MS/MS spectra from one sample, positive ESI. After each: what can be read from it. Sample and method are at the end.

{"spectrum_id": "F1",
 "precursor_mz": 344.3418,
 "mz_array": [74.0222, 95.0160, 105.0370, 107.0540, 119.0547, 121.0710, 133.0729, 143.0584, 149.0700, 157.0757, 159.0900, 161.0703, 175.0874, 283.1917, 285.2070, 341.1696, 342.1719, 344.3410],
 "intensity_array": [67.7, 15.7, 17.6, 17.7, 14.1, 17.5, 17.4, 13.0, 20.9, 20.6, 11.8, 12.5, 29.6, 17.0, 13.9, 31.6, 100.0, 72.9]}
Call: No annotation. Observed at 404 s.

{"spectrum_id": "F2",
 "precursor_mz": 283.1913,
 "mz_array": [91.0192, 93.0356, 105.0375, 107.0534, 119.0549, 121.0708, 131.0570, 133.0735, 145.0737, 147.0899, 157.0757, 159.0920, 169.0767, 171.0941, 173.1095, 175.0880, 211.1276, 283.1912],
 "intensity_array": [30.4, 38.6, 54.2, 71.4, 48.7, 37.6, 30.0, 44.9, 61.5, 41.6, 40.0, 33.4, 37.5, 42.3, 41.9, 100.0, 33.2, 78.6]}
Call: Fragments with one fitting formula: 159.0920 C10H11N2+, 157.0757 C10H9N2+. Possible markers: 159.0920 (tryptophan immonium). Observed at 405 s.

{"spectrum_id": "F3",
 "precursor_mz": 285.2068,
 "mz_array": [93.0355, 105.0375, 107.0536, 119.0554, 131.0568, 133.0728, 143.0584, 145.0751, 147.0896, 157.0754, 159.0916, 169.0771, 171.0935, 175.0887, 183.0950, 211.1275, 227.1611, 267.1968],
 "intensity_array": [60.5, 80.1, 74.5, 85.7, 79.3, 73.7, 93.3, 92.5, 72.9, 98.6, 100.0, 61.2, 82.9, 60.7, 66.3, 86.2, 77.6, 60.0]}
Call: Precursor loses H2O to 267.1968. Fragments with one fitting formula: 159.0916 C10H11N2+, 157.0754 C10H9N2+. Possible markers: 159.0916 (tryptophan immonium). Observed at 408 s.

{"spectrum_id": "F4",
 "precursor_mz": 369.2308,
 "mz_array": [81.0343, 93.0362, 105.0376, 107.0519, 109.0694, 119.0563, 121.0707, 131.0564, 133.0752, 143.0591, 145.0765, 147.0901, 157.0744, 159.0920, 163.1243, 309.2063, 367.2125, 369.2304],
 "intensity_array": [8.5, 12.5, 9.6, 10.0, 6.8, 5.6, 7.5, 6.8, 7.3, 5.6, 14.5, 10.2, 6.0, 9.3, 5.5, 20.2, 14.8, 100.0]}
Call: Fragments with one fitting formula: 159.0920 C10H11N2+, 145.0765 C9H9N2+. Possible markers: 159.0920 (tryptophan immonium). Observed at 414 s.

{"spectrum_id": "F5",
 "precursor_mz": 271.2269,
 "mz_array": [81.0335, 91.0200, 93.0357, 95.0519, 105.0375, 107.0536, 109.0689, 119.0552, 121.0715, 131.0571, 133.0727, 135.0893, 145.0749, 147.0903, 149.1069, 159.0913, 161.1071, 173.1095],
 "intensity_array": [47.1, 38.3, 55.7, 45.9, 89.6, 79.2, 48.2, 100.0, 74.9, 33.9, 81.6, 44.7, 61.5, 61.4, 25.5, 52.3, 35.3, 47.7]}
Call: No confident match or formula. Observed at 417 s.

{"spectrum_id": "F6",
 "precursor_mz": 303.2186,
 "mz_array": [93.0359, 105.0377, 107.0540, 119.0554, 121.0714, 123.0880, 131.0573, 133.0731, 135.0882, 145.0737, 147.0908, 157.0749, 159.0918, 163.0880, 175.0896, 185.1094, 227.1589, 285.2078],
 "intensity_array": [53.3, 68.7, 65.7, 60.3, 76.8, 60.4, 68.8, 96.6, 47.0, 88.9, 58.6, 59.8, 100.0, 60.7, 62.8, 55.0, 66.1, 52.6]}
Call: Precursor loses H2O to 285.2078. Fragments with one fitting formula: 159.0918 C10H11N2+. Possible markers: 159.0918 (tryptophan immonium). Observed at 423 s.

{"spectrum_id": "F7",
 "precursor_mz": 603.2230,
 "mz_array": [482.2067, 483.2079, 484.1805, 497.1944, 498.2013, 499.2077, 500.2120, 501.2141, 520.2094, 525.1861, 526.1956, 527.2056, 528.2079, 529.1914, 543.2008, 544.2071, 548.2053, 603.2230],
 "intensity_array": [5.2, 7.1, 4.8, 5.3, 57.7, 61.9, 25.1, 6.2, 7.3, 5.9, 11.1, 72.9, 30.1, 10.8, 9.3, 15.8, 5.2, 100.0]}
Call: Precursor loses C2H4O2 to 543.2008. Tentative formulas, best first: C33H30F3N4O4+ (100% of fragment height). Observed at 430 s.

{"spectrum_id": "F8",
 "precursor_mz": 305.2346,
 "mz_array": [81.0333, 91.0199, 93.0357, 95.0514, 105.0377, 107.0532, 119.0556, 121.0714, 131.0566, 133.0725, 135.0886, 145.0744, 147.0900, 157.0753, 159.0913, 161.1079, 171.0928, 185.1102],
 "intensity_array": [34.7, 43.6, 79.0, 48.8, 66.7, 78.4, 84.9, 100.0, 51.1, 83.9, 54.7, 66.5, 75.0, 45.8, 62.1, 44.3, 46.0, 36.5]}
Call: Fragments with one fitting formula: 159.0913 C10H11N2+, 81.0333 C5H5O+. Possible markers: 159.0913 (tryptophan immonium). Observed at 433 s.

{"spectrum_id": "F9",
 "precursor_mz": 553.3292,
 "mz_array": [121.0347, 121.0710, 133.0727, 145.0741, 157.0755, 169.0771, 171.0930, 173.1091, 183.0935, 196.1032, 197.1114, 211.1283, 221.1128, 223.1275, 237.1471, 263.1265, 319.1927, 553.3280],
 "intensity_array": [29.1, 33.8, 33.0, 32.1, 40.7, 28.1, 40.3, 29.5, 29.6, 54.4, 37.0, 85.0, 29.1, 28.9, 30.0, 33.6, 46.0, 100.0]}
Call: Fragments with one fitting formula: 157.0755 C10H9N2+. Observed at 434 s.

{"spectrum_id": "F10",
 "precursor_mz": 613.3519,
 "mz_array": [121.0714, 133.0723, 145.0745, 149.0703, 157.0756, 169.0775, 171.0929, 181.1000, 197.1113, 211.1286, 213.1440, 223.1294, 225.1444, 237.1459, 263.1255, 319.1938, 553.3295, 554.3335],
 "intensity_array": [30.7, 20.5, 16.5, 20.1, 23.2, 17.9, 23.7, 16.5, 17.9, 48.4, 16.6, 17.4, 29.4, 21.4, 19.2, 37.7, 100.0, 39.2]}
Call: Precursor loses C2H4O2 to 553.3295. Fragments with one fitting formula: 157.0756 C10H9N2+. Observed at 434 s.

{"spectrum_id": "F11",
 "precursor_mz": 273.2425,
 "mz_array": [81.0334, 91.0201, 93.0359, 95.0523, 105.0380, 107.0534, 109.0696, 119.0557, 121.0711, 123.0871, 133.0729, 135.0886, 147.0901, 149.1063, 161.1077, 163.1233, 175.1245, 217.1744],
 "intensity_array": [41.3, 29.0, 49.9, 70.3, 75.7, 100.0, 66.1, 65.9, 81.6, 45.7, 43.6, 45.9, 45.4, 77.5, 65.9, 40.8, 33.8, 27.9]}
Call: No annotation. Observed at 436 s.

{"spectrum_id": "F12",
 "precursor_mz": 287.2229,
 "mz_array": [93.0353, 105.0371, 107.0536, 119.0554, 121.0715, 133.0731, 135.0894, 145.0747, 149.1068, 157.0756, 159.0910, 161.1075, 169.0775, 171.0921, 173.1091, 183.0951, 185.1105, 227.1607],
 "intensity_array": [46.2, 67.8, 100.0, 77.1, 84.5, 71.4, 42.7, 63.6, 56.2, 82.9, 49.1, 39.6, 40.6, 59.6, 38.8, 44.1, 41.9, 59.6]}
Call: Fragments with one fitting formula: 171.0921 C11H11N2+, 161.1075 C10H13N2+, 157.0756 C10H9N2+, 149.1068 C9H13N2+. Observed at 440 s.

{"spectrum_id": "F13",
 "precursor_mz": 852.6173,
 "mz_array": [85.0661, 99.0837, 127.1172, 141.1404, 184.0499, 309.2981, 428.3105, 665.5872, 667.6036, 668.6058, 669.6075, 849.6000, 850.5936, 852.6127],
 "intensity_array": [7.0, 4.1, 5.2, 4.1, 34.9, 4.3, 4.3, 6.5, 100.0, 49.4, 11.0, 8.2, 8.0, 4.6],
 "ion": ["", "", "", "", "", "", "", "C45H77O3+ (C3H10NO6P lost)", "C45H79O3+ (C3H8NO6P lost)", "", "", "", "", "precursor"]}
Call: Best ion formula, uncertain: C48H87NO9P+. Confidence 0.52. Observed at 442 s.

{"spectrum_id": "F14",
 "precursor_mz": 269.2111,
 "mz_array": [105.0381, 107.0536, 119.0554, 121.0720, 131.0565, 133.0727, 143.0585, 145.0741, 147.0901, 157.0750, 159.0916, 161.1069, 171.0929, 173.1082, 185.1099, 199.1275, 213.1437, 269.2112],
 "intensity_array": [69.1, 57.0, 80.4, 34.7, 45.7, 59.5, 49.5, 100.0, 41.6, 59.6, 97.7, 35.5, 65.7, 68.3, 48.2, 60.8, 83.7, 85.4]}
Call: Not annotated. Observed at 453 s.

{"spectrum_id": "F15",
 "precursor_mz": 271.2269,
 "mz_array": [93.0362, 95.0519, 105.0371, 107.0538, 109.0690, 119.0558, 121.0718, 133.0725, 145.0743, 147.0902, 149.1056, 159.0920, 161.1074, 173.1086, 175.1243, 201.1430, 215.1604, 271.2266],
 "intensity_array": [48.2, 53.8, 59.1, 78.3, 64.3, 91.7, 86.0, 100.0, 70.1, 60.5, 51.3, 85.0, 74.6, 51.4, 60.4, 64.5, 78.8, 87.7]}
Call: Unassigned. Observed at 454 s.

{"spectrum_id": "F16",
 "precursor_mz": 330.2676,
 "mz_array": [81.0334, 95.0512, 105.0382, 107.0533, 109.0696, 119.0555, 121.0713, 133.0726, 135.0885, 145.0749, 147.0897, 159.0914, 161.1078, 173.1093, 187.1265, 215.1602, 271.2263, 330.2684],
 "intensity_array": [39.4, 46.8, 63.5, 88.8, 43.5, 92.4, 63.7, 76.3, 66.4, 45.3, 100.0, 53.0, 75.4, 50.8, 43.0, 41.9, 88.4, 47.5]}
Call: Fragments with one fitting formula: 161.1078 C10H13N2+, 81.0334 C5H5O+. Observed at 455 s.

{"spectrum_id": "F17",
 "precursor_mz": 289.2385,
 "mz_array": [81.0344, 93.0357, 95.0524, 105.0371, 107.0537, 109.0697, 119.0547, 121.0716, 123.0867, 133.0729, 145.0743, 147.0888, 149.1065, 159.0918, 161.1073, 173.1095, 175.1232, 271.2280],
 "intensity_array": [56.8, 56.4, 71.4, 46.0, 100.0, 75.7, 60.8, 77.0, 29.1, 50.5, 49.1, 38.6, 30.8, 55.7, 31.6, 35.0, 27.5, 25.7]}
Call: Precursor loses H2O to 271.2280. Fragments with one fitting formula: 161.1073 C10H13N2+, 159.0918 C10H11N2+. Possible markers: 159.0918 (tryptophan immonium). Observed at 456 s.

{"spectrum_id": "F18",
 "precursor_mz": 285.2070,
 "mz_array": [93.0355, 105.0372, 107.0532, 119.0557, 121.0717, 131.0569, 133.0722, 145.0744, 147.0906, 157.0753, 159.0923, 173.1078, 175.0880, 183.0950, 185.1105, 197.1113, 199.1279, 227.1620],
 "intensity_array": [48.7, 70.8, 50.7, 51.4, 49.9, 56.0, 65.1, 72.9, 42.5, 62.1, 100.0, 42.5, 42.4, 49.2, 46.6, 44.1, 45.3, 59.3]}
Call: Fragments with one fitting formula: 173.1078 C11H13N2+. Observed at 462 s.

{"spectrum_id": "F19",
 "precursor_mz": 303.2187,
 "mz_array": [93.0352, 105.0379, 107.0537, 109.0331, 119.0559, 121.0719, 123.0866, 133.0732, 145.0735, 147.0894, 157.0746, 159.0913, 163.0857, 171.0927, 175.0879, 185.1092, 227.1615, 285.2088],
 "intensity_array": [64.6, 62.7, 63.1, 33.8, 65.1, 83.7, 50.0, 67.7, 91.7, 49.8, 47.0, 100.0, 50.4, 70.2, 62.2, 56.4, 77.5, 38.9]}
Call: Fragments with one fitting formula: 159.0913 C10H11N2+. Possible markers: 159.0913 (tryptophan immonium). Observed at 464 s.

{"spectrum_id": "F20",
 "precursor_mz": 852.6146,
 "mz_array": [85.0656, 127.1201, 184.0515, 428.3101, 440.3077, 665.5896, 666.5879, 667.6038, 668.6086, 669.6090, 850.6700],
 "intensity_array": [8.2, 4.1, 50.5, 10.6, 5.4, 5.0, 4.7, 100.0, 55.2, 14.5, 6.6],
 "ion": ["C5H9O+", "", "", "", "", "", "", "C45H79O3+ (C3H8NO6P lost)", "C41H83NO3P+ (C7H4O6 lost)", "", ""]}
Call: Best ion formula, uncertain: C48H87NO9P+. Confidence 0.52. Observed at 476 s.

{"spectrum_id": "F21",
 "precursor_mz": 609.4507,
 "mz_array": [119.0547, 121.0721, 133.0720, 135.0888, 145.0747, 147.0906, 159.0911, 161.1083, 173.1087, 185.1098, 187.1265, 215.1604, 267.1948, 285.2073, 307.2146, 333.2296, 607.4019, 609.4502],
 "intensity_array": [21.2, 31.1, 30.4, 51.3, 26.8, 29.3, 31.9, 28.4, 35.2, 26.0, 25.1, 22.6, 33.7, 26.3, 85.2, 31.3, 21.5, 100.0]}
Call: Fragments with one fitting formula: 159.0911 C10H11N2+. Possible markers: 159.0911 (tryptophan immonium). Observed at 479 s.

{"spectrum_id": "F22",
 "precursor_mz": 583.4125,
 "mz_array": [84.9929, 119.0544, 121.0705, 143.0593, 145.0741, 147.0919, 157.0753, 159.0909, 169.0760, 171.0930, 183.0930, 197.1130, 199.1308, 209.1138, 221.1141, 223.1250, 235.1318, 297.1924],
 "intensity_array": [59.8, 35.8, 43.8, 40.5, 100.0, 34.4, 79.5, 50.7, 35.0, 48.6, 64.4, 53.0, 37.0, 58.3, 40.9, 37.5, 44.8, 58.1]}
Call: Fragments with one fitting formula: 147.0919 C9H11N2+. Observed at 488 s.

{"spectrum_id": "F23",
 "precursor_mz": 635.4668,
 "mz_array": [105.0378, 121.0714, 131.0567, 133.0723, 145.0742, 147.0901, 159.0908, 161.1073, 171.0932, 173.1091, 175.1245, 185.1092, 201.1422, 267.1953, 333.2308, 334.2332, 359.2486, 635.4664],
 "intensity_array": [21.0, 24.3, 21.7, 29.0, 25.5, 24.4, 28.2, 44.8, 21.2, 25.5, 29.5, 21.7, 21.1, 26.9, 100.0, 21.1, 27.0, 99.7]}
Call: Fragments with one fitting formula: 161.1073 C10H13N2+. Observed at 492 s.

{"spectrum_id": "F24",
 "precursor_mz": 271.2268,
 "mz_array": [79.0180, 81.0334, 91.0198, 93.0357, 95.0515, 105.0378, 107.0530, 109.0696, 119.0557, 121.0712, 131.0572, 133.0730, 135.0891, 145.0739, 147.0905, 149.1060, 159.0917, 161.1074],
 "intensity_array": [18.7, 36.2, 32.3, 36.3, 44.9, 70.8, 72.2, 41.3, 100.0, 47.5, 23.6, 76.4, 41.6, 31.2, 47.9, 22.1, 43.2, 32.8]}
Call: Unknown. Observed at 500 s.

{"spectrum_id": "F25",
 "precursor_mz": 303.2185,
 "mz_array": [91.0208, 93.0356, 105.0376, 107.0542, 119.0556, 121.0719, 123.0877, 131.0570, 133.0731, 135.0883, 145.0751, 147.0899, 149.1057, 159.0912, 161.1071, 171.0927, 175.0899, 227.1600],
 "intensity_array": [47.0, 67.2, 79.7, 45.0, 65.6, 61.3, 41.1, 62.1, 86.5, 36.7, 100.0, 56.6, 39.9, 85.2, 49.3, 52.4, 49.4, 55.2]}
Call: Fragments with one fitting formula: 161.1071 C10H13N2+, 159.0912 C10H11N2+. Possible markers: 159.0912 (tryptophan immonium). Observed at 503 s.

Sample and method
Species: Sarcophyton glaucum
Instrument: maXis
Setting: Turtle Cove
Method: C18 reverse phase, ESI positive, maXis
Latitude and longitude as deposited: 7.08 N, 134.26 E
Strain: S. glaucum clade D
Material: soft coral crude extract
Extract: dichloromethane-methanol (1:1)
Project: Sarcophyton coral samples from Palau
Keywords: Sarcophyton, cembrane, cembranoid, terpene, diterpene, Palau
